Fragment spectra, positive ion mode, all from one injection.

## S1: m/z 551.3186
57.0705 9 C4H9+
59.0497 3 C3H7O+
67.0546 2
69.0703 3 C5H9+
71.0859 9 C5H11+
81.0701 3 C6H9+
83.0857 2 C6H11+
85.1013 6 C6H13+
87.0442 4 C4H7O2+
89.0598 8 C4H9O2+
93.0700 2
95.0856 5 C7H11+
97.1015 2 C7H13+
101.0709 2
103.0391 1
103.0756 2
107.0856 2
109.1012 2 C8H13+
113.0598 22 C6H9O2+
114.0632 1
133.0862 4 C6H13O3+
147.1019 1
155.0104 1
201.1121 2 C10H17O4+
283.2628 54 C18H35O2+
378.4106 6
379.4130 2
396.4200 3
447.3500 2
449.2508 13
450.2536 3
451.2671 4
477.2465 9 C24H38NaO8+ (C4H10O lost)
478.2489 3
495.2571 2
551.3188 100 precursor
-> C28H48NaO9+; most likely C28H48O9 as [M+Na]+. No structure assigned. Estimated probability 0.73. tR 5.2 min.

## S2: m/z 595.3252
57.0704 34 C4H9+
71.0131 10 C3H3O2+
71.0859 5 C5H11+
73.0652 4 C4H9O+
81.0701 2
85.1016 3
89.0234 44 C3H5O3+
89.0599 5 C4H9O2+
95.0858 4
98.9843 8 H4O4P+
99.0078 74 C4H3O3+
100.0112 3
101.0235 2
113.0598 7 C6H9O2+
117.0183 10 C4H5O4+
133.0864 3
134.9843 3
145.0861 5 C7H13O3+
152.9948 19 C3H6O5P+
155.0704 11 C8H11O3+
162.9792 20 C4H4O5P+
173.0812 6 C8H13O4+
180.9898 100 C4H6O6P+
181.9935 3
196.9844 3
199.0000 4 C4H8O7P+
229.1431 2
237.0524 11 C8H14O6P+
253.0470 6 C8H14O7P+
283.2629 18 C18H35O2+
293.1132 3
311.1245 3
353.0652 4 C12H18O10P+
409.1263 8 C16H26O10P+
447.3469 5
465.1867 3
-> Tentative composition C28H52O11P+. Estimated probability 0.65. tR 5.2 min.

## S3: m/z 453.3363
57.0704 36 C4H9+
59.0497 58 C3H7O+
69.0704 10 C5H9+
71.0859 40 C5H11+
81.0701 13 C6H9+
83.0857 10 C6H11+
85.1014 21 C6H13+
89.0599 48
93.0701 5 C7H9+
95.0856 16 C7H11+
97.1012 10 C7H13+
103.0755 70 C5H11O2+
107.0856 7 C8H11+
109.1012 12 C8H13+
111.1170 5 C8H15+
121.1013 12 C9H13+
123.1166 8 C9H15+
125.0596 5 C7H9O2+
133.0860 23
135.0807 7 C9H11O+
135.1166 6 C10H15+
137.1324 5 C10H17+
147.1017 21 C7H15O3+
177.1125 5
187.1125 8 C13H15O+
221.1175 5 C13H17O3+
253.1644 17
325.2532 9 C23H33O+
340.2766 66 C24H36O+•
341.2798 16
395.2941 5 C27H39O2+ (C3H6O lost)
407.3337 6 C29H43O+ (CH2O2 lost)
417.3161 5 C30H41O+ (2 H2O lost)
435.3246 31 C30H43O2+ (H2O lost)
436.3278 10
453.3365 100 precursor
-> Ion formula C30H45O3+; adduct and structure open. A better scan would help confirm this. Estimated probability 0.92. tR 5.2 min.

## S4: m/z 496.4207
55.0547 7 C4H7+
57.0704 49 C4H9+
59.0497 34 C3H7O+
67.0547 9 C5H7+
69.0703 14 C5H9+
71.0859 53 C5H11+
81.0702 22 C6H9+
83.0859 15 C6H11+
85.1014 36 C6H13+
89.0598 100
93.0699 8 C7H9+
95.0857 24 C7H11+
97.1013 14 C7H13+
103.0754 37 C5H11O2+
107.0856 8 C8H11+
109.1013 17 C8H13+
111.0807 6 C7H11O+
111.1169 6 C8H15+
121.1013 8 C9H13+
123.1169 8 C9H15+
125.0960 6 C8H13O+
133.0860 53
135.1169 6 C10H15+
147.1019 12 C7H15O3+
147.1158 8 C11H15+
165.1277 6 C11H17O+
177.1121 16
277.2161 19
283.1756 12 C12H27O7+
295.2267 12
425.3414 9
443.3524 33
444.3551 11
447.3496 8
461.3615 14
479.3955 9 C26H55O7+ (NH3 lost)
-> Tentatively 3,6,9,12,15,18-Hexaoxadotriacontan-1-ol, CCCCCCCCCCCCCCOCCOCCOCCOCCOCCOCCO or a related isomer (C26H54O7, [M+NH4]+). Estimated probability 0.63. tR 5.2 min.
Ranked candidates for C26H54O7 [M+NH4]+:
  3,6,9,12,15,18-Hexaoxadotriacontan-1-ol, CCCCCCCCCCCCCCOCCOCCOCCOCCOCCOCCO: 0.63
  other: 0.37

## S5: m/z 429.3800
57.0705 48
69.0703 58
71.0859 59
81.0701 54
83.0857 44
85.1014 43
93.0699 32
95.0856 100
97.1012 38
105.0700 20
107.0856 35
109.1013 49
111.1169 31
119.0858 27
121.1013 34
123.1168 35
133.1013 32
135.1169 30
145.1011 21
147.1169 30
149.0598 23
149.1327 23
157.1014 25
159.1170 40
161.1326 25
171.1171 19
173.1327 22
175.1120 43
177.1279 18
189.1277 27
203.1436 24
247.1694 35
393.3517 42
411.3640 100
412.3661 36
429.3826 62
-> Low-mass fragments fit 173.1327 C13H17+, 171.1171 C13H15+, 161.1326 C12H17+, 159.1170 C12H15+, 157.1014 C12H13+, 149.1327 C11H17+, 147.1169 C11H15+, 145.1011 C11H13+, 135.1169 C10H15+, 133.1013 C10H13+, 123.1168 C9H15+, 121.1013 C9H13+, 119.0858 C9H11+, 111.1169 C8H15+, 109.1013 C8H13+, 107.0856 C8H11+, 105.0700 C8H9+, 97.1012 C7H13+, 95.0856 C7H11+, 93.0699 C7H9+, 85.1014 C6H13+, 83.0857 C6H11+, 81.0701 C6H9+, 71.0859 C5H11+, 69.0703 C5H9+, 57.0705 C4H9+. tR 5.2 min.

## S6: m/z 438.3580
57.0705 61 C4H9+
67.0546 17 C5H7+
69.0702 34 C5H9+
71.0859 64 C5H11+
81.0701 43 C6H9+
83.0858 28 C6H11+
85.1014 44 C6H13+
87.0442 54 C4H7O2+
89.0598 100
93.0701 17 C7H9+
95.0856 58 C7H11+
97.1013 29 C7H13+
99.0442 14 C5H7O2+
107.0859 23 C8H11+
109.1012 47 C8H13+
111.1172 17 C8H15+
119.0858 16 C9H11+
121.1012 26 C9H13+
123.1170 24 C9H15+
125.0963 16 C8H13O+
133.0861 62
133.1010 16 C10H13+
135.1171 28 C10H15+
155.0104 15
181.1224 16 C11H17O2+
189.1638 15 C14H21+
221.1544 13 C14H21O2+
235.1700 22 C15H23O2+
239.1496 36
375.3259 59 C25H43O2+ (CH5NO2 lost)
376.3307 19
385.3107 61 C26H41O2+ (2 H2O + NH3 lost)
386.3125 20
403.3213 48 C26H43O3+ (H2O + NH3 lost)
404.3240 14
421.3462 22
-> C26H48NO4+; most likely C26H44O4 as [M+NH4]+. No structure assigned. A better scan would help confirm this. Estimated probability 0.91. tR 5.2 min.

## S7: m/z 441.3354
57.0704 5 C4H9+
59.0496 3
69.0703 7 C5H9+
71.0859 4
81.0702 9 C6H9+
83.0857 6 C6H11+
87.0441 4
93.0701 4 C7H9+
95.0856 15 C7H11+
97.1013 3
107.0856 5 C8H11+
109.1013 9 C8H13+
119.0853 4
121.1013 7 C9H13+
123.1170 5 C9H15+
133.1013 6 C10H13+
135.0808 4
135.1170 6 C10H15+
137.1324 5 C10H17+
147.1172 4
149.1324 4
159.1167 4
161.1328 4
173.1328 3
175.1120 5 C12H15O+
189.1637 3
191.1430 3
285.1849 13 C19H25O2+
299.2022 3
327.2675 3
340.2757 7
341.2836 9 C24H37O+
353.2841 5 C25H37O+ (C4H8O2 lost)
423.3259 100 C29H43O2+ (H2O lost)
424.3296 35
441.3340 31 precursor
-> C29H45O3+; most likely C29H44O3 as [M+H]+. No structure assigned. Estimated probability 0.87. tR 5.2 min.

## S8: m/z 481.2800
57.0340 7 C3H5O+
57.0704 24 C4H9+
59.0496 7 C3H7O+
67.0547 3
69.0702 7 C5H9+
71.0859 26 C5H11+
81.0701 7 C6H9+
83.0858 6 C6H11+
85.1014 19 C6H13+
87.0442 100 C4H7O2+
88.0475 5
89.0599 44 C4H9O2+
93.0699 4 C7H9+
95.0857 7 C7H11+
97.1014 6 C7H13+
107.0856 3
109.1014 6 C8H13+
121.1015 5 C9H13+
131.0707 6 C6H11O3+
133.0860 28 C6H13O3+
135.1170 5 C10H15+
143.0702 5 C7H11O3+
157.1225 3
177.1123 5 C8H17O4+
195.1225 9 C8H19O5+
239.1486 7 C10H23O6+
252.2685 7
264.2683 49
282.2796 5
283.1745 5 C12H27O7+
377.3271 6
435.3662 4
444.3548 6
447.3477 6
464.4081 4
481.2756 62 precursor
-> Tentative composition C24H42NaO8+. Another ion of the same compound would help confirm this. Estimated probability 0.60. tR 5.1 min.

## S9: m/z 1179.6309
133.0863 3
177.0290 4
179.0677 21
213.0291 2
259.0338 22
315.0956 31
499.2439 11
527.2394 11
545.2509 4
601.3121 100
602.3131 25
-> Tentative composition C56H102NaO20P2+. Another ion of the same compound would help confirm this. Much of the strong signal is not assigned to this ion. tR 5.1 min.

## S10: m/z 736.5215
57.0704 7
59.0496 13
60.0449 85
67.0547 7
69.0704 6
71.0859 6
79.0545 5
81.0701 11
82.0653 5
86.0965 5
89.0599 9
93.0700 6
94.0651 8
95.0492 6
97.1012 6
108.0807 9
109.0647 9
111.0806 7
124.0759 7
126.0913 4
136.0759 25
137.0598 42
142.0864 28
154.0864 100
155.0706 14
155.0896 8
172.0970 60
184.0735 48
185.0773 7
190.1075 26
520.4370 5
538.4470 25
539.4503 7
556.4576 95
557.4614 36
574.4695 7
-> Losses from the precursor: C6H12O6 to 556.4576. Low-mass fragments fit 108.0807 C7H10N+, 97.1012 C7H13+, 94.0651 C6H8N+, 93.0700 C7H9+, 89.0599 C4H9O2+, 81.0701 C6H9+, 79.0545 C6H7+, 71.0859 C5H11+, 69.0704 C5H9+, 67.0547 C5H7+, 60.0449 C2H6NO+, 59.0496 C3H7O+, 57.0704 C4H9+. tR 5.2 min.

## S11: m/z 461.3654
57.0704 88 C4H9+
69.0703 66 C5H9+
71.0859 72 C5H11+
73.0288 22 C3H5O2+
81.0701 100 C6H9+
83.0857 44 C6H11+
85.1015 55 C6H13+
89.0598 67
93.0700 30 C7H9+
95.0856 77 C7H11+
97.1013 49 C7H13+
105.0700 20 C8H9+
107.0858 43 C8H11+
109.1014 54 C8H13+
111.1166 32 C8H15+
113.0233 30 C5H5O3+
113.0598 32 C6H9O2+
119.0854 43 C9H11+
121.1012 28 C9H13+
123.1170 38 C9H15+
133.0859 34
133.1011 29 C10H13+
135.1171 26 C10H15+
145.1012 22 C11H13+
151.0755 34 C9H11O2+
159.1172 21 C12H15+
161.1327 22 C12H17+
169.0861 29 C9H13O3+
181.0843 22
199.0240 25
201.1126 24 C10H17O4+
245.1387 23
425.3405 67 C29H45O2+ (2 H2O lost)
443.3519 72 C29H47O3+ (H2O lost)
444.3587 28 C29H48O3+•
447.3482 27 C28H47O4+ (CH2 lost)
-> Tentative composition C29H49O4+. A better scan would help confirm this. Estimated probability 0.79. tR 5.2 min.

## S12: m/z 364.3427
57.0704 72 C4H9+
58.0738 4
59.0497 61 C3H7O+
69.0702 5 C5H9+
71.0859 71 C5H11+
73.0287 5 C3H5O2+
81.0698 3
83.0855 4 C6H11+
85.1014 44 C6H13+
89.0598 39
95.0857 5 C7H11+
97.1012 4
99.1169 5 C7H15+
103.0755 100 C5H11O2+
104.0788 5
107.0852 2
109.1014 2
111.1165 4
113.1325 5 C8H17+
121.1013 3
123.1166 3
133.0860 19
147.1017 8 C7H15O3+
149.0234 4
151.0966 20 C6H15O4+
157.1013 4
165.1124 67 C7H17O4+
166.1155 6
347.3166 20 C20H43O4+ (NH3 lost)
348.3202 4
-> Tentatively 1-[2-[2-(2-methoxyethoxy)ethoxy]ethoxy]tridecane, CCCCCCCCCCCCCOCCOCCOCCOC or a related isomer (C20H42O4, [M+NH4]+). Estimated probability 0.61. tR 5.2 min.
Ranked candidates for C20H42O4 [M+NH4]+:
  1-[2-[2-(2-methoxyethoxy)ethoxy]ethoxy]tridecane, CCCCCCCCCCCCCOCCOCCOCCOC: 0.61
  2-[2-(2-tetradecoxyethoxy)ethoxy]ethanol, CCCCCCCCCCCCCCOCCOCCOCCO: 0.05
  other: 0.34

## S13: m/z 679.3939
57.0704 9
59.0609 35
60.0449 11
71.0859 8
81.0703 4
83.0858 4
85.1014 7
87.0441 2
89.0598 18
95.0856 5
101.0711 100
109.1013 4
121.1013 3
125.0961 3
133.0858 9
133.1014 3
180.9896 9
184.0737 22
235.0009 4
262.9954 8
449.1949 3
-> Low-mass fragments fit 101.0711 C4H9N2O+, 95.0856 C7H11+, 89.0598 C4H9O2+, 85.1014 C6H13+, 71.0859 C5H11+, 60.0449 C2H6NO+, 59.0609 C2H7N2+, 57.0704 C4H9+. Possible markers: 89.0598 (polyethylene glycol unit). tR 5.1 min.

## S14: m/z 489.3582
55.0548 6 C4H7+
57.0704 19 C4H9+
69.0703 14 C5H9+
71.0859 10 C5H11+
81.0701 13 C6H9+
83.0860 10 C6H11+
85.1013 6 C6H13+
89.0599 12
93.0699 6 C7H9+
95.0856 17 C7H11+
97.0650 6 C6H9O+
97.1014 7 C7H13+
107.0856 9 C8H11+
109.1016 12 C8H13+
111.0806 6 C7H11O+
121.1012 13 C9H13+
123.1170 10 C9H15+
125.0962 6 C8H13O+
127.1121 6 C8H15O+
135.0801 7 C9H11O+
143.0700 12 C7H11O3+
147.1165 7 C11H15+
167.1070 8 C10H15O2+
199.0968 6 C10H15O4+
217.1078 8 C10H17O5+
313.2733 12 C19H37O3+
339.2685 16 C24H35O+
340.2751 6
341.2836 7 C24H37O+
383.3317 13 C27H43O+
411.3271 28 C28H43O2+ (C2H6O3 lost)
412.3306 7
455.3352 11
471.3468 100 C30H47O4+ (H2O lost)
472.3511 38
489.3607 16 precursor
-> Tentative composition C30H49O5+. Estimated probability 0.59. tR 5.2 min.

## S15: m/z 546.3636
57.0704 4 C4H9+
60.0449 2
89.0597 2
97.0649 2
141.0547 2
151.0754 6 C9H11O2+
169.0496 4 C8H9O4+
177.0547 28 C10H9O3+
178.0578 2
179.0704 21 C10H11O3+
180.0736 2
195.0652 10 C10H11O4+
205.0496 13 C11H9O4+
207.0654 21 C11H11O4+
223.0604 52 C11H11O5+
224.0639 6
225.0762 3
233.0446 5 C12H9O5+
241.0708 7 C11H13O6+
251.0551 100 C12H11O6+
251.1253 3
252.0584 11
269.0655 40 C12H13O7+
270.0685 4
279.1225 9 C15H19O5+
297.1324 8 C15H21O6+
307.1172 13
308.1200 3
325.1281 43
326.1313 7
381.1913 18
382.1945 4
447.3456 2
528.4219 2
-> C28H52NO9+; most likely C28H48O9 as [M+NH4]+. No structure assigned. Estimated probability 0.88. tR 5.2 min.

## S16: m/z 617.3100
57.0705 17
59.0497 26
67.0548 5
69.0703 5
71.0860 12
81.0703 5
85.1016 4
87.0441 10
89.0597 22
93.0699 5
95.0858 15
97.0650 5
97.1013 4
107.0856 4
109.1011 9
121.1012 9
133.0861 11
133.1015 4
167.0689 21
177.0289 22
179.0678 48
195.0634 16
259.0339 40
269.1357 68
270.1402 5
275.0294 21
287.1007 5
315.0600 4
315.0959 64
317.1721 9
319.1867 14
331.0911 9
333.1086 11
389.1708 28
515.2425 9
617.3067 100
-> Low-mass fragments fit 133.1015 C10H13+, 121.1012 C9H13+, 109.1011 C8H13+, 107.0856 C8H11+, 97.1013 C7H13+, 95.0858 C7H11+, 93.0699 C7H9+, 89.0597 C4H9O2+, 87.0441 C4H7O2+, 85.1016 C6H13+, 81.0703 C6H9+, 71.0860 C5H11+, 69.0703 C5H9+, 67.0548 C5H7+, 59.0497 C3H7O+, 57.0705 C4H9+. Possible markers: 89.0597 (polyethylene glycol unit). tR 5.2 min.

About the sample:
Species: Homo sapiens
Acquired on: Q Exactive
Run details: material: feces; extract: ethanol-water (9:1); method: C18 reverse phase, positive ESI, Q Exactive; time: day 0
